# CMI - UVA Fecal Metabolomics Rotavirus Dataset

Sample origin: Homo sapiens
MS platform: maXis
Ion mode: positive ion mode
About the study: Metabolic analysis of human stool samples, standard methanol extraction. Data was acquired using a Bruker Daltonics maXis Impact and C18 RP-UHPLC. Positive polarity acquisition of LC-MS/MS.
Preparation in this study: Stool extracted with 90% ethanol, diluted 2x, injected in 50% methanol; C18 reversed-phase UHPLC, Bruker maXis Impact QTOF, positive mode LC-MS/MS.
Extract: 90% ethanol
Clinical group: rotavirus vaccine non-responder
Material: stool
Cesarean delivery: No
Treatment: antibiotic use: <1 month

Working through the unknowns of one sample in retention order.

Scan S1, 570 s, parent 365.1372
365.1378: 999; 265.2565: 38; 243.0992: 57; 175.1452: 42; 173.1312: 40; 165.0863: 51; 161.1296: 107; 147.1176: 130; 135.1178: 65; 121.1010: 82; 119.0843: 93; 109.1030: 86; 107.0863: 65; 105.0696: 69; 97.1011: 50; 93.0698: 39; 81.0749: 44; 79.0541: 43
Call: Ion C20H22NaO5+, likely [M+Na]+ of C20H22O5; structure open.

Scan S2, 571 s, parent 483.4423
447.4169: 172; 283.2670: 104; 265.2536: 999 (C18H33O+); 247.2451: 244; 219.1951: 218 (C12H27O3+); 201.1872: 439; 183.1749: 230 (C12H23O+); 163.1506: 120; 139.1119: 99 (C9H15O+); 135.1179: 167 (C10H15+); 111.1144: 99; 111.0818: 122; 109.1022: 109 (C8H13+); 97.0997: 229; 95.0853: 178 (C7H11+); 85.0995: 137; 83.0862: 115 (C6H11+); 81.0697: 176 (C6H9+)
Call: Ion C30H59O4+, likely [M+H]+ of C30H58O4; structure open. This scan alone may not settle the call. Estimated probability 0.77.
Candidates for C30H58O4 [M+H]+, with the chance of each: 4-dodecanoyloxyoctadecanoic acid, CCCCCCCCCCCCCCC(CCC(=O)O)OC(=O)CCCCCCCCCCC 0.15; 5-dodecanoyloxyoctadecanoic acid, CCCCCCCCCCCCCC(CCCC(=O)O)OC(=O)CCCCCCCCCCC 0.08; FAHFA 30:0, CCCCCCCCCCCC(=O)OC(CCCCCCCCC)CCCCCCCC(=O)O 0.06; 8-dodecanoyloxyoctadecanoic acid, CCCCCCCCCCCC(=O)OC(CCCCCCCCCC)CCCCCCC(=O)O 0.04; 10-dodecanoyloxyoctadecanoic acid, CCCCCCCCCCCC(=O)OC(CCCCCCCC)CCCCCCCCC(=O)O 0.03; not listed 0.64

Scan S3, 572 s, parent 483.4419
447.4238: 148; 266.2565: 203; 265.2549: 999; 247.2429: 300 (C18H31+); 219.1965: 240 (C12H27O3+); 201.1843: 614 (C12H25O2+); 183.1751: 331 (C12H23O+); 153.1288: 162; 149.1330: 168 (C11H17+); 135.1169: 268 (C10H15+); 121.1012: 237 (C9H13+); 111.1175: 225 (C8H15+); 109.1002: 295; 97.1009: 208 (C7H13+); 95.0855: 331 (C7H11+); 85.1012: 147 (C6H13+); 83.0853: 133 (C6H11+); 81.0706: 219 (C6H9+)
Call: Ion formula C30H59O4+; adduct and structure open. Class: Fatty Acyls. Estimated probability 1.00.

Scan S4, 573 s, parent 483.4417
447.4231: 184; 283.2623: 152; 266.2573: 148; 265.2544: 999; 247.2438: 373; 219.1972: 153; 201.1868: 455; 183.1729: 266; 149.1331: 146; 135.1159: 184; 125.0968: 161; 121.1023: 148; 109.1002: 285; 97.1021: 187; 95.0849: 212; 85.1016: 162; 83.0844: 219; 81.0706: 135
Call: Ion formula probably C30H59O4+. This scan alone may not settle the call.

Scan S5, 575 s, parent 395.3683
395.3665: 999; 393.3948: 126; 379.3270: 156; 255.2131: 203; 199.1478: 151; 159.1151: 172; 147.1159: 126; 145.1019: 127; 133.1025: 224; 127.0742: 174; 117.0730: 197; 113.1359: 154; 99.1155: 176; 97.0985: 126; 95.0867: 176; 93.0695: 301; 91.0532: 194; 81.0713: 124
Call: Ion formula probably C29H47+.

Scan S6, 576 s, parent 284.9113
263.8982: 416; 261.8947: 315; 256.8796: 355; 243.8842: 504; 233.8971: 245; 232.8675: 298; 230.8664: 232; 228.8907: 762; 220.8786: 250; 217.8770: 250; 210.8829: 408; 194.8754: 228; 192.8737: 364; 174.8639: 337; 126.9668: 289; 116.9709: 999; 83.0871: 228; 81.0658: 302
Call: Reads as inorganic or metal-containing ion. Estimated probability 0.65.

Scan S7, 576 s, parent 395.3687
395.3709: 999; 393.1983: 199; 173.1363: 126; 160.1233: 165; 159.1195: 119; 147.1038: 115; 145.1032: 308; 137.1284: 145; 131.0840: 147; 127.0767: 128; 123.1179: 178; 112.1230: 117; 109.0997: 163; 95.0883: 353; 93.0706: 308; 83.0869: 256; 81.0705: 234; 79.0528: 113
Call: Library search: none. No confident formula. By mass alone: 93.0706 C7H9+, 81.0705 C6H9+.

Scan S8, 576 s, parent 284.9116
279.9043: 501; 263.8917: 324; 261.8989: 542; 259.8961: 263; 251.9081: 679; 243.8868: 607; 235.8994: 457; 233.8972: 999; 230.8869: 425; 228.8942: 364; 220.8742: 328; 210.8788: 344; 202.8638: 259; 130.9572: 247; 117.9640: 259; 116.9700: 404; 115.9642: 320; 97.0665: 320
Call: Reads as inorganic or metal-containing ion. Estimated probability 0.65.

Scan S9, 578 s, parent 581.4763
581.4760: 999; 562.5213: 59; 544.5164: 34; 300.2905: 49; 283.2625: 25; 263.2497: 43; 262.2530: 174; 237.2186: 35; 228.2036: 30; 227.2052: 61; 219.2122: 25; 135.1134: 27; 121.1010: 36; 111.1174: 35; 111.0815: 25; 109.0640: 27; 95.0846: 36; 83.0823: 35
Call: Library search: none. No confident formula. By mass alone: 135.1134 C5H15N2O2+, 121.1010 C9H13+, 111.1174 C8H15+.

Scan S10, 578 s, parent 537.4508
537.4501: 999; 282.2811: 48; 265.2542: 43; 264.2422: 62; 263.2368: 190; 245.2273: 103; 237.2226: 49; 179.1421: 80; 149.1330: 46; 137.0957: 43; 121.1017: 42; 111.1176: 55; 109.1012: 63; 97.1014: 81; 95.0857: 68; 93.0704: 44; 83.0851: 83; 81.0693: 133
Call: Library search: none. Ranked ion formulas (unconfirmed): C33H61O5+ (77% of fragment height). By mass alone: 149.1330 C11H17+, 121.1017 C9H13+, 111.1176 C8H15+, 109.1012 C8H13+, 97.1014 C7H13+, 95.0857 C7H11+, 93.0704 C7H9+, 83.0851 C6H11+, 81.0693 C6H9+.

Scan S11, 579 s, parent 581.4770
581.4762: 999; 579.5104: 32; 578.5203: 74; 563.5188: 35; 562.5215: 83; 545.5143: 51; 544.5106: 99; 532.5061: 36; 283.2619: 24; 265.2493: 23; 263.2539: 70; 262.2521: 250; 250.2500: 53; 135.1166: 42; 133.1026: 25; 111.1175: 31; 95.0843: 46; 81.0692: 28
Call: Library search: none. No confident formula. By mass alone: 135.1166 C10H15+, 111.1175 C8H15+.

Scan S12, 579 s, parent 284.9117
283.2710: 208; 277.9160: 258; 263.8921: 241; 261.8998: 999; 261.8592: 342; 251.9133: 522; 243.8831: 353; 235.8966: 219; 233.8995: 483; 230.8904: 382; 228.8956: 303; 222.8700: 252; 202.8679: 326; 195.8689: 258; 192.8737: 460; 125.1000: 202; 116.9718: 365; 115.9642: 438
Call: Reads as inorganic or metal-containing ion. Estimated probability 0.65.

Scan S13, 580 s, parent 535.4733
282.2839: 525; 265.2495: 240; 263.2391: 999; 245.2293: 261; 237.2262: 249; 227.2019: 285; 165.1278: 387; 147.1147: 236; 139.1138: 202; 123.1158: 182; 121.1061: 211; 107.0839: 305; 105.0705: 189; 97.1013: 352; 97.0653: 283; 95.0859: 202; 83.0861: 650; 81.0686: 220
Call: Ion formula C34H63O4+; adduct and structure open.

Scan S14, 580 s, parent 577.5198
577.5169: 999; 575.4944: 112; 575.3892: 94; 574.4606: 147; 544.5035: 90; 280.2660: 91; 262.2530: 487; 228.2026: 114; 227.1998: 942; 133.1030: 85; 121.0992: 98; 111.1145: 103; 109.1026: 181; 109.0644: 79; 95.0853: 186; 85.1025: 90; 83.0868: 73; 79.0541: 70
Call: Ion formula C37H69O4+; adduct and structure open. This scan alone may not settle the call.

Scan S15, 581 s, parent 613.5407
595.5300: 54 (C37H71O5+ loss of H2O); 579.5272: 75; 578.5234: 425; 577.5206: 999 (C37H69O4+ loss of 2 H2O); 340.2940: 71; 339.2911: 293 (C21H39O3+); 314.2780: 78; 313.2748: 412 (C19H37O3+); 95.0854: 59 (C7H11+); 81.0697: 41 (C6H9+)
Call: Tentatively CCCCCCCCCCCCCCCC(=O)OC(CCCCCCCCCCC)CCCCCC(=O)OCC(O)CO or a related isomer (C37H72O6, [M+H]+). Estimated probability 0.52.

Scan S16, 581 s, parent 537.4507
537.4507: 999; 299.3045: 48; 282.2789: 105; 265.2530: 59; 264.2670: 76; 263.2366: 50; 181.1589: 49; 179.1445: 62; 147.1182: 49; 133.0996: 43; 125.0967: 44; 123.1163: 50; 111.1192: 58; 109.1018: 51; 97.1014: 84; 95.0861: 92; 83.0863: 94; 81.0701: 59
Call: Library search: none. No confident formula. By mass alone: 125.0967 C8H13O+, 123.1163 C9H15+, 109.1018 C8H13+, 97.1014 C7H13+, 95.0861 C7H11+, 83.0863 C6H11+, 81.0701 C6H9+.

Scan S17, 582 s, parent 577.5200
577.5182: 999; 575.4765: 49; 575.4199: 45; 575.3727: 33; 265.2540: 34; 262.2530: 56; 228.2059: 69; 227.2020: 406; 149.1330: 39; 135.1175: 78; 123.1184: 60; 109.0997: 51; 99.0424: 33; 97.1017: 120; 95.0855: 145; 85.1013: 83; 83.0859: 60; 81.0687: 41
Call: Ion formula C37H69O4+; adduct and structure open.

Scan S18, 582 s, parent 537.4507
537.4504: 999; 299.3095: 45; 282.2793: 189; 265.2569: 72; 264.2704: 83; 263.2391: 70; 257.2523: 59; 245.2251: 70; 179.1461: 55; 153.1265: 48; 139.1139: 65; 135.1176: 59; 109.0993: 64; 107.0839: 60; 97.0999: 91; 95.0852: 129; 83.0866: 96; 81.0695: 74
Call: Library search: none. No confident formula. By mass alone: 135.1176 C10H15+, 95.0852 C7H11+, 81.0695 C6H9+.

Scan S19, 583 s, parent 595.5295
595.5306: 999 (precursor); 593.4684: 72; 578.5208: 380; 577.5201: 922 (C37H69O4+ loss of H2O); 355.0715: 69; 340.2960: 152; 339.2909: 545 (C21H39O3+); 314.2781: 164; 313.2764: 855; 265.2534: 98 (C18H33O+); 247.2411: 66; 239.2406: 93; 123.1155: 99; 109.1016: 105 (C8H13+); 97.1003: 89 (C7H13+); 95.0854: 117 (C7H11+); 85.0987: 66; 83.0871: 90
Call: Ion formula probably C37H71O5+. Another ion of the same compound would help confirm this. Estimated probability 0.61.

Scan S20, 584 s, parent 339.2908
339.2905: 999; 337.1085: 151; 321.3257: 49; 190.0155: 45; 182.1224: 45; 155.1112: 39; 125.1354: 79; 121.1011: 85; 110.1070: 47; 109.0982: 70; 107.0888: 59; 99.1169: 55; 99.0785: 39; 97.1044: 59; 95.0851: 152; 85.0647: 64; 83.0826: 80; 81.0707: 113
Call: Ion formula C21H39O3+; adduct and structure open.

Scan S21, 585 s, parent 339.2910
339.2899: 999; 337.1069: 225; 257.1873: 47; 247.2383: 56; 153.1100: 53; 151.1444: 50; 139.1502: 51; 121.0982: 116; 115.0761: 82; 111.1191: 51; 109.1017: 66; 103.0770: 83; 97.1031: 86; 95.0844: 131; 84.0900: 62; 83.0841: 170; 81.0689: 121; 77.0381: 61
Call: Ion formula probably C21H39O3+.

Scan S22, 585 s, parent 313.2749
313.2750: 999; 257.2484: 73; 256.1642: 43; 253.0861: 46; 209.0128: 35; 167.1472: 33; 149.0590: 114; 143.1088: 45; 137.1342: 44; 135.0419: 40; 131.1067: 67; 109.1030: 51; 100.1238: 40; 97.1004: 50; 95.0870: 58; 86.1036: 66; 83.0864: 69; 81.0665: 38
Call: Ion formula probably C19H37O3+.

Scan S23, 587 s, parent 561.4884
279.2346: 424; 265.2555: 814; 263.2393: 475; 247.2435: 302; 245.2276: 562 (C18H29+); 227.2021: 769; 179.1464: 433; 175.1499: 294; 149.1328: 335 (C11H17+); 137.1323: 288 (C10H17+); 123.1179: 451 (C9H15+); 121.1004: 367 (C9H13+); 111.1180: 599; 109.1020: 447 (C8H13+); 97.1019: 999 (C7H13+); 95.0853: 779 (C7H11+); 83.0846: 362; 81.0698: 738 (C6H9+)
Call: Ion formula C36H65O4+; adduct and structure open. This scan alone may not settle the call. Estimated probability 0.97.

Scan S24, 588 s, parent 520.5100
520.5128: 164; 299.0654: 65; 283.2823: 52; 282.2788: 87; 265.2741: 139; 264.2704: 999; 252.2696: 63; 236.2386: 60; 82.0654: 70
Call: Ion formula C34H66NO2+; adduct and structure open. Another ion of the same compound would help confirm this.

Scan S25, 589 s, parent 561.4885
265.2573: 467; 264.2691: 685; 263.2388: 999; 245.2283: 884; 193.1585: 277 (C13H21O+); 179.1435: 285 (C12H19O+); 175.1497: 339; 163.1483: 266 (C12H19+); 149.1330: 269 (C11H17+); 135.1167: 375 (C10H15+); 125.1321: 362 (C9H17+); 121.1011: 332 (C9H13+); 111.1168: 596 (C8H15+); 107.0856: 260 (C8H11+); 97.1020: 882 (C7H13+); 95.0852: 742 (C7H11+); 83.0849: 692 (C6H11+); 81.0697: 389 (C6H9+)
Call: Ion formula C36H65O4+; adduct and structure open. Class: Fatty Acyls. Estimated probability 1.00.
